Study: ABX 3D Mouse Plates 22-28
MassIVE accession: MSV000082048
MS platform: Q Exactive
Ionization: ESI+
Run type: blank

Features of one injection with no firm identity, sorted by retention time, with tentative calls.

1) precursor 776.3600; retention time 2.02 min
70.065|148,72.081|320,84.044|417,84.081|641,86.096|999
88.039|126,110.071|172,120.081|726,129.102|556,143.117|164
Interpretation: Unknown.

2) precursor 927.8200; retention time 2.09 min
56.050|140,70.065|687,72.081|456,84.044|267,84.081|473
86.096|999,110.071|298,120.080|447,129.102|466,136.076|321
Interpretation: Not annotated.

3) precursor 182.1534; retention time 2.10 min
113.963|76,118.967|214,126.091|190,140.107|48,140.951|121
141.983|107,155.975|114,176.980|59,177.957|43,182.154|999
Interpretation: Ion C11H20NO+, likely [M+H]+ of C11H19NO; structure open.
